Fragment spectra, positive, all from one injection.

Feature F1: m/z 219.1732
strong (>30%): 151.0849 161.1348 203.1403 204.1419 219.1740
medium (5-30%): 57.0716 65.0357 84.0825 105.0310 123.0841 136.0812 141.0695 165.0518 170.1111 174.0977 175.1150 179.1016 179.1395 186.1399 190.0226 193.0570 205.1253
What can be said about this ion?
Ion formula C15H23O+; adduct and structure open. This scan alone may not settle the call. Some main peaks are unassigned, so the spectrum may be mixed. Observed at 1.8 min.

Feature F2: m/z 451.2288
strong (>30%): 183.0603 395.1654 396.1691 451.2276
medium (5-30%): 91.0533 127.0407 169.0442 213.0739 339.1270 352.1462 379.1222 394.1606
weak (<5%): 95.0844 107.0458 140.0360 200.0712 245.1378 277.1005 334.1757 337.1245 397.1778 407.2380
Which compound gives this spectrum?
Likely formula C22H36O8 ([M+Na]+, ion C22H36NaO8+). Another ion of the same compound would help confirm this. Confidence 0.84. Observed at 1.8 min.
Fragment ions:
- 451.2276 C22H36NaO8+ (precursor)
- 407.2380 C21H36NaO6+
- 395.1654 C18H28NaO8+
- 337.1245 C15H22NaO7+
- 245.1378 C12H21O5+
- 183.0603 C7H12NaO4+
- 107.0458 C5H8NaO+
- 91.0533 C7H7+

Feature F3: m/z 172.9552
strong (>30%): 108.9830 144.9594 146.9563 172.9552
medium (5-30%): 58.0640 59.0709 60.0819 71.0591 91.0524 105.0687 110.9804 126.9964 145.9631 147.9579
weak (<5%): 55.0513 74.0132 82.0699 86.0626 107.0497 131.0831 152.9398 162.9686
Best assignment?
Likely inorganic or metal-containing ion. Confidence 0.80. Observed at 1.8 min.

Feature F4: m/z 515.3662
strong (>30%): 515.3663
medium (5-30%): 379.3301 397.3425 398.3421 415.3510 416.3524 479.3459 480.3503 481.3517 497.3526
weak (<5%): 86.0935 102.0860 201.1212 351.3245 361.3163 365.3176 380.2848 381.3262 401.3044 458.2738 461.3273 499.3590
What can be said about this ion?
Best ion formula, uncertain: C27H51N2O7+. Confidence 0.59. Observed at 1.9 min.
Fragment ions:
- 515.3663 C27H51N2O7+ (precursor)
- 497.3526 C27H49N2O6+
- 479.3459 C27H47N2O5+
- 415.3510 C23H47N2O4+
- 401.3044 C26H41O3+
- 397.3425 C23H45N2O3+
- 381.3262 C26H41N2+
- 379.3301 C23H43N2O2+
- 365.3176 C22H41N2O2+
- 351.3245 C23H43O2+
- 201.1212 C9H17N2O3+

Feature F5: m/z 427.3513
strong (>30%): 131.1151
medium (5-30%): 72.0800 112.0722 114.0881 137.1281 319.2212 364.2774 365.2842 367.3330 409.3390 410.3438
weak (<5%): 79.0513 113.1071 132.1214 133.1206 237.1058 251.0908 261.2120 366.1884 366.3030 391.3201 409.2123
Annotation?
Best ion formula, uncertain: C24H47N2O4+. Observed at 2.0 min.

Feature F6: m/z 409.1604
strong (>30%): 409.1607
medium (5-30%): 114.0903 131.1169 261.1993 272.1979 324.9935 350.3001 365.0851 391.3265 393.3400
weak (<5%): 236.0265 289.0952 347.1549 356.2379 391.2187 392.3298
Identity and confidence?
Best ion formula, uncertain: C22H26NaO6+. This scan alone may not settle the call. Observed at 2.0 min.

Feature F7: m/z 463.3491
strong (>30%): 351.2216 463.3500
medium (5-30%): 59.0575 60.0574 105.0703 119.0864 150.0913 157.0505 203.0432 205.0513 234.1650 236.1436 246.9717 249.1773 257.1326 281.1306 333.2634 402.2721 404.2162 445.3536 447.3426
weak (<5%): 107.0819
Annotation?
Best ion formula, uncertain: C25H48N2NaO4+. Another ion of the same compound would help confirm this. Observed at 2.0 min.

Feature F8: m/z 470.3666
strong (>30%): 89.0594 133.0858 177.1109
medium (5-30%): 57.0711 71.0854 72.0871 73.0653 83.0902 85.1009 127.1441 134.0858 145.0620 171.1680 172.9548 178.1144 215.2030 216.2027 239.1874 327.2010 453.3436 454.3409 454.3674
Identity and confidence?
Tentatively CCCCCCCCCOCCOCCOCCOCCOCCOCCOCCO or a related isomer (C23H48O8, [M+NH4]+). Confidence 0.52. Observed at 2.2 min.
Chance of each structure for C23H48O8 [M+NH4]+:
- 41% CCCCCCCCCOCCOCCOCCOCCOCCOCCOCCO
- 3% CCC(C)CCCCCOCCOCCOCCOCCOCCOCCOCCO (in silico)
- 3% CC(C)CCCCCCOCCOCCOCCOCCOCCOCCOCCO (in silico)
- 53% something else
Fragment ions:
- 453.3436 C23H49O8+
- 327.2010 C14H31O8+
- 177.1109 C8H17O4+
- 133.0858 C6H13O3+
- 89.0594 C4H9O2+
- 85.1009 C6H13+
- 73.0653 C4H9O+
- 71.0854 C5H11+
- 57.0711 C4H9+

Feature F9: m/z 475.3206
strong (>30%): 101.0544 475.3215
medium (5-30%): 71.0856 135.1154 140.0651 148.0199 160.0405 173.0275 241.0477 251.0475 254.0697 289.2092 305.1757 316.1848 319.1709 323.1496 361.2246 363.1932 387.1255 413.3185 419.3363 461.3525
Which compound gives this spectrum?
Ion formula C23H48NaO8+; adduct and structure open. Another ion of the same compound would help confirm this. Observed at 2.2 min.

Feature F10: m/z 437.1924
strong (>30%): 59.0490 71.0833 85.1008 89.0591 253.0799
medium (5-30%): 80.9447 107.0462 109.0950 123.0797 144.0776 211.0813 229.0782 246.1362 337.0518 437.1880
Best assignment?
Best ion formula, uncertain: C24H30NaO6+. Another ion of the same compound would help confirm this. Confidence 0.73. Observed at 2.3 min.
Fragment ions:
- 437.1880 C24H30NaO6+ (precursor)
- 123.0797 C8H11O+
- 107.0462 C5H8NaO+
- 85.1008 C6H13+
- 59.0490 C3H7O+

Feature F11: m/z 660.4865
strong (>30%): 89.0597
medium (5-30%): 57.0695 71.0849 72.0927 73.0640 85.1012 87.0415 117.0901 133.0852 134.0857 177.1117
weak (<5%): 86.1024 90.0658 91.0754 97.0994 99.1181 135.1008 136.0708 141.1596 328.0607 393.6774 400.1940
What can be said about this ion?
Tentatively CCCCCCCCCCOCCOCCOCCOCCOCCOCCOCCOCCOCCOCCOCCO or a related isomer (C32H66O12, [M+NH4]+). Class: Organooxygen compounds. Confidence 0.59. Observed at 2.3 min.
Chance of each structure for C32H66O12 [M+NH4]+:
- 59% CCCCCCCCCCOCCOCCOCCOCCOCCOCCOCCOCCOCCOCCOCCO
- 41% something else
Fragment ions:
- 177.1117 C8H17O4+
- 133.0852 C6H13O3+
- 117.0901 C6H13O2+
- 89.0597 C4H9O2+
- 85.1012 C6H13+
- 73.0640 C4H9O+
- 71.0849 C5H11+
- 57.0695 C4H9+

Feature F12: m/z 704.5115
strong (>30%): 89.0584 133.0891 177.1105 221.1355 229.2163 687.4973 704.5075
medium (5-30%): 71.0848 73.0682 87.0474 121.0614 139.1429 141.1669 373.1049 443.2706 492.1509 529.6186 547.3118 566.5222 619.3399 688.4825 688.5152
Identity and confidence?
Best ion formula, uncertain: C34H74NO13+. Confidence 0.58. Observed at 2.3 min.
Fragment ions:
- 704.5075 C34H74NO13+ (precursor)
- 688.4825 C33H70NO13+
- 229.2163 C14H29O2+
- 221.1355 C10H21O5+
- 177.1105 C8H17O4+
- 89.0584 C4H9O2+
- 71.0848 C5H11+

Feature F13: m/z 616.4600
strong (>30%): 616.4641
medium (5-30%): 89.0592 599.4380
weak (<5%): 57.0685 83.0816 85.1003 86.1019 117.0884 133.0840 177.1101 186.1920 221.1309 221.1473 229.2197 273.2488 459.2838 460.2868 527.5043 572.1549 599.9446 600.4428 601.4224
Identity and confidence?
Likely formula C30H62O11 ([M+NH4]+, ion C30H66NO11+). This scan alone may not settle the call. Confidence 0.78. Observed at 2.3 min.
Chance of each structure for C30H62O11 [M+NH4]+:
- 31% CCCCCCCCCCOCCOCCOCCOCCOCCOCCOCCOCCOCCOCCO
- 10% CCCCCCCCCCCCOOCCOCCOCCOCCOCCOCCOCCOCCOCCO
- 59% something else
Fragment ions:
- 616.4641 C30H66NO11+ (precursor)
- 599.4380 C30H63O11+
- 221.1309 C17H17+
- 177.1101 C8H17O4+
- 133.0840 C6H13O3+
- 89.0592 C4H9O2+
- 85.1003 C6H13+
- 57.0685 C4H9+

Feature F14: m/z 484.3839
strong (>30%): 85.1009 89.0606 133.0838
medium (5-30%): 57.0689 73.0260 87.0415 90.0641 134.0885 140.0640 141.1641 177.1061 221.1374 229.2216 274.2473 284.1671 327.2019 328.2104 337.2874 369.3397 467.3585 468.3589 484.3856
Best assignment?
Best ion formula, uncertain: C24H54NO8+. This scan alone may not settle the call. Observed at 2.4 min.

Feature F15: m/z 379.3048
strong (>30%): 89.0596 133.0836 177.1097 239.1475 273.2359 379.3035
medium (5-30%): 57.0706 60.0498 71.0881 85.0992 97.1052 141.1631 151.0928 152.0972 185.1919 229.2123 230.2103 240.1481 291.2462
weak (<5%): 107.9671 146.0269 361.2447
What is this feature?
Best ion formula, uncertain: C20H43O6+. This scan alone may not settle the call. Observed at 2.4 min.

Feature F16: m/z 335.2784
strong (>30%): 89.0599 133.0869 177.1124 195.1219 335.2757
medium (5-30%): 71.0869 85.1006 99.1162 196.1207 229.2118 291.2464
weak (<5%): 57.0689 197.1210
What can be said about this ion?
Tentatively 2-[2-[2-(2-decoxyethoxy)ethoxy]ethoxy]ethanol, CCCCCCCCCCOCCOCCOCCOCCO or a related isomer (C18H38O5, [M+H]+). Confidence 0.54. Observed at 2.4 min.
Chance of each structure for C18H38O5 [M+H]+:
- 54% 2-[2-[2-(2-decoxyethoxy)ethoxy]ethoxy]ethanol, CCCCCCCCCCOCCOCCOCCOCCO
- 6% 2-[2-[2-[2-(3-methylnonoxy)ethoxy]ethoxy]ethoxy]ethanol, CCCCCCC(C)CCOCCOCCOCCOCCO
- 3% 2-[2-[2-[2-(2-methylnonoxy)ethoxy]ethoxy]ethoxy]ethanol, CCCCCCCC(C)COCCOCCOCCOCCO
- 37% something else
Fragment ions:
- 335.2757 C18H39O5+ (precursor)
- 195.1219 C8H19O5+
- 99.1162 C7H15+
- 85.1006 C6H13+
- 71.0869 C5H11+
- 57.0689 C4H9+

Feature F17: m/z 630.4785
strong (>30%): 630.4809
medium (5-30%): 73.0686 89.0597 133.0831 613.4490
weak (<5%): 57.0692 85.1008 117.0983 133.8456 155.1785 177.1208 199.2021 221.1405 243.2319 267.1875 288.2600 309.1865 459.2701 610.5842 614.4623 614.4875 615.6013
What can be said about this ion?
Best ion formula, uncertain: C31H68NO11+. Observed at 2.4 min.

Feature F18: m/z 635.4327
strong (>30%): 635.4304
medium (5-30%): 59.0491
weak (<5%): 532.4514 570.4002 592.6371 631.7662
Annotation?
Likely formula C31H64O11 ([M+Na]+, ion C31H64NaO11+). Another ion of the same compound would help confirm this. Confidence 0.70. Observed at 2.4 min.
Fragment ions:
- 635.4304 C31H64NaO11+ (precursor)
- 59.0491 C3H7O+

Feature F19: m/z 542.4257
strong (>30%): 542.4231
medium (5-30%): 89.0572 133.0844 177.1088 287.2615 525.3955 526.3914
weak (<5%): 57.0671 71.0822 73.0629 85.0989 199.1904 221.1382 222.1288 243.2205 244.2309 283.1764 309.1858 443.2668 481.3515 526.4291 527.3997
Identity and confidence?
Ion formula C27H60NO9+; adduct and structure open. This scan alone may not settle the call. Confidence 0.93. Observed at 2.4 min.
Fragment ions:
- 542.4231 C27H60NO9+ (precursor)
- 526.3914 C26H56NO9+
- 525.3955 C27H57O9+
- 221.1382 C10H21O5+
- 133.0844 C6H13O3+

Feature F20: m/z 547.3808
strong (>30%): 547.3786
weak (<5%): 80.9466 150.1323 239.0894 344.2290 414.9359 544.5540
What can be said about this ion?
Ion formula C27H56NaO9+; adduct and structure open. Another ion of the same compound would help confirm this. Observed at 2.5 min.

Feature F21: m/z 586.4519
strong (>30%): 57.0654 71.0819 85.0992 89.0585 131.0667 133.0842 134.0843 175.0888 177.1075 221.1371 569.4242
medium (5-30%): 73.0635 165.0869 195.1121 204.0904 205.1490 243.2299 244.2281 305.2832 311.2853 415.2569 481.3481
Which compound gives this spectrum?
Ion formula C29H64NO10+; adduct and structure open. This scan alone may not settle the call. Some main peaks are unassigned, so the spectrum may be mixed. Observed at 2.5 min.

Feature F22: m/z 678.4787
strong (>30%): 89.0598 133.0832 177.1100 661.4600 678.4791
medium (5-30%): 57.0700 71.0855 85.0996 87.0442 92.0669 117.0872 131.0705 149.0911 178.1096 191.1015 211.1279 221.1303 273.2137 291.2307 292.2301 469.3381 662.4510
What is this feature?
Best ion formula, uncertain: C35H68NO11+. Confidence 0.68. Observed at 2.5 min.
Fragment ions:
- 678.4791 C35H68NO11+ (precursor)
- 662.4510 C34H64NO11+
- 469.3381 C23H49O9+
- 291.2307 C19H31O2+
- 221.1303 C17H17+
- 177.1100 C8H17O4+
- 131.0705 C6H11O3+
- 89.0598 C4H9O2+
- 87.0442 C4H7O2+
- 85.0996 C6H13+
- 71.0855 C5H11+
- 57.0700 C4H9+

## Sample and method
Species: Antarctic bacteria
Instrument: Agilent QTOF
Title: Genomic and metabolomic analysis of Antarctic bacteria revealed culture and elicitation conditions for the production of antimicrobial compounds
